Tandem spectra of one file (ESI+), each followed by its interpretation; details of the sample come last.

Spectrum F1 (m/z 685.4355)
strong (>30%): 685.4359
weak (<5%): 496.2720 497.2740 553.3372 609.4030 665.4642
Likely Tris(2,4-di-tert-butylphenyl)phosphate, CC(C)(C)c1ccc(OP(=O)(Oc2ccc(C(C)(C)C)cc2C(C)(C)C)Oc2ccc(C(C)(C)C)cc2C(C)(C)C)c(C(C)(C)C)c1 (C42H63O4P, [M+Na]+). Another ion of the same compound would help confirm this. RT = 680 s.
Peak assignments: 685.4359 = precursor; 553.3372 = C32H51NaO4P+; 497.2740 = C28H43NaO4P+

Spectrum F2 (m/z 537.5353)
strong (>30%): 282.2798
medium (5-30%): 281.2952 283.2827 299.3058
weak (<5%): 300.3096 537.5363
Tentatively N-[2-(hexadecanoylamino)ethyl]hexadecanamide, CCCCCCCCCCCCCCCC(=O)NCCNC(=O)CCCCCCCCCCCCCCC or a related isomer (C34H68N2O2, [M+H]+). RT = 685 s.
Peak assignments: 537.5363 = precursor; 299.3058 = C18H39N2O+; 282.2798 = C18H36NO+; 281.2952 = C18H37N2+
Structure candidates for C34H68N2O2 [M+H]+, most likely first: N-[2-(hexadecanoylamino)ethyl]hexadecanamide, CCCCCCCCCCCCCCCC(=O)NCCNC(=O)CCCCCCCCCCCCCCC: 68%; other: 32%

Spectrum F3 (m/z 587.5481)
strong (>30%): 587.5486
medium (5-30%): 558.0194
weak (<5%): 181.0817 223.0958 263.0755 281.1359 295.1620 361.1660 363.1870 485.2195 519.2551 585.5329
Best ion formula, uncertain: C36H72N2NaO2+. Another ion of the same compound would help confirm this. RT = 691 s

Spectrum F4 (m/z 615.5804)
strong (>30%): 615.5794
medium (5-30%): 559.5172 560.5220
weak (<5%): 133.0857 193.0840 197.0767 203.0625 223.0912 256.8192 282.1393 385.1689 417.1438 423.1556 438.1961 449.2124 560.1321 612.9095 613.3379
Likely inorganic or metal-containing ion. This scan alone may not settle the call. RT = 695 s

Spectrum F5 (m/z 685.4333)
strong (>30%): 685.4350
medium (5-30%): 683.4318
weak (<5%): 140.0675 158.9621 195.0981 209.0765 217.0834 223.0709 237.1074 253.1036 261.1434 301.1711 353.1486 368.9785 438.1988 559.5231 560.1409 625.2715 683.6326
Best ion formula, uncertain: C42H63NaO4P+. Another ion of the same compound would help confirm this. RT = 713 s

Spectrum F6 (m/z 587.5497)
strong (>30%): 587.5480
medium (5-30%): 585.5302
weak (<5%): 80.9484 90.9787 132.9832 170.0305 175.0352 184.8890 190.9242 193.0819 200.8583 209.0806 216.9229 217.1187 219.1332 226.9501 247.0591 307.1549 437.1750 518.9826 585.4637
Likely inorganic or metal-containing ion. This scan alone may not settle the call. RT = 722 s

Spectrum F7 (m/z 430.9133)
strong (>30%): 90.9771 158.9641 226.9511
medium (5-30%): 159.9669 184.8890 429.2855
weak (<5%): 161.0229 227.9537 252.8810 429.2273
Likely salt cluster ion: C6H6O12Na7+. RT = 727 s

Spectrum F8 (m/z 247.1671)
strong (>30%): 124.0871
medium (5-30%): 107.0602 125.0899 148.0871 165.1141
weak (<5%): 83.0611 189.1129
Best ion formula, uncertain: C12H19N6+. RT = 730 s.
Peak assignments: 165.1141 = C8H13N4+ (loss of C4H6N2); 148.0871 = C8H10N3+ (loss of C4H9N3); 124.0871 = C6H10N3+; 107.0602 = C6H7N2+

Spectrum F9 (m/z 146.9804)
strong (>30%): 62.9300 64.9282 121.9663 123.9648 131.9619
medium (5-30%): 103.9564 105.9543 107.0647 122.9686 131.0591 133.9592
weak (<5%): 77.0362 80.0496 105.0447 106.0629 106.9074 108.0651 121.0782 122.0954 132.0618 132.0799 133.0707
Likely inorganic or metal-containing ion. RT = 730 s

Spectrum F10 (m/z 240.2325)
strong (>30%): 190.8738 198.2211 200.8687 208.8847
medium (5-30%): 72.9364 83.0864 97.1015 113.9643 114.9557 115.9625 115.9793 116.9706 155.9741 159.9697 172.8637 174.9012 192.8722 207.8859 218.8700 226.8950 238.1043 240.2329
Best ion formula, uncertain: C15H30NO+. Some main peaks are unassigned, so the spectrum may be mixed. RT = 733 s

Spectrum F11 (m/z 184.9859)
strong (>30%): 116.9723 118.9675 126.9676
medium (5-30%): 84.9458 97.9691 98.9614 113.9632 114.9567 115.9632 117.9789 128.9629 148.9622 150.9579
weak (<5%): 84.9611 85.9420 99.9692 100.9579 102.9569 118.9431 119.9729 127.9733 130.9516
Likely inorganic or metal-containing ion. RT = 733 s

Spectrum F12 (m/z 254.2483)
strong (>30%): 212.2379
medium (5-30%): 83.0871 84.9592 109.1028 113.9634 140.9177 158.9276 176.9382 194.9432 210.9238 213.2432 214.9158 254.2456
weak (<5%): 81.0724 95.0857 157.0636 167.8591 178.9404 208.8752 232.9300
Best ion formula, uncertain: C16H32NO+. RT = 734 s.
Peak assignments: 254.2456 = precursor; 212.2379 = C14H30N+ (loss of C2H2O); 95.0857 = C7H11+
Structure candidates for C16H33NO2 [M+H-H2O]+, most likely first: N-(3-hydroxytetradecan-2-yl)acetamide, CCCCCCCCCCCC(O)C(C)NC(C)=O: 11%; other: 89%

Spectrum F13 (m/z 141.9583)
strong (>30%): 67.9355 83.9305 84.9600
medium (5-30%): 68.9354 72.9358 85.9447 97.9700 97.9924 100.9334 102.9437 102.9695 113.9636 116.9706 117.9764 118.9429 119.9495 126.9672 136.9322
Likely inorganic or metal-containing ion. RT = 736 s

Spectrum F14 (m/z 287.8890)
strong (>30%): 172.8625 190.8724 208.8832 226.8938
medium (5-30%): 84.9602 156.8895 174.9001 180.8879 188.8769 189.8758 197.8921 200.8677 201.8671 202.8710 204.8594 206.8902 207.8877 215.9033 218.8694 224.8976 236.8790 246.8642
Likely inorganic or metal-containing ion. RT = 740 s

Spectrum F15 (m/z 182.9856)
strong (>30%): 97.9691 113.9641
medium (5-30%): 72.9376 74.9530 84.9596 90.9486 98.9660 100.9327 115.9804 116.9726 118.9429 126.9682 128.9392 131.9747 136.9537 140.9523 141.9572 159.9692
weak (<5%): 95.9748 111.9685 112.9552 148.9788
Likely inorganic or metal-containing ion. RT = 742 s

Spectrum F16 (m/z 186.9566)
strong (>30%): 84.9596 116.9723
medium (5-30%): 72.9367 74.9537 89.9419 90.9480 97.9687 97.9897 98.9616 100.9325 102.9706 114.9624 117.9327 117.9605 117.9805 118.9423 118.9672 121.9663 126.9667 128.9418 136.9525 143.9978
Likely inorganic or metal-containing ion. RT = 744 s

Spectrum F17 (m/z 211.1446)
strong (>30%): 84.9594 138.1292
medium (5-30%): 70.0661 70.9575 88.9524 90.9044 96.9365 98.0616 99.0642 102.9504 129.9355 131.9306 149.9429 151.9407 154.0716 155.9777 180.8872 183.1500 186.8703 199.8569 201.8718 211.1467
Best ion formula, uncertain: C11H19N2O2+. Some main peaks are unassigned, so the spectrum may be mixed. RT = 744 s

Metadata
Instrument: maXis
Method: C18 RP-UHPLC, Bruker maXis Impact
Run type: blank
Dataset: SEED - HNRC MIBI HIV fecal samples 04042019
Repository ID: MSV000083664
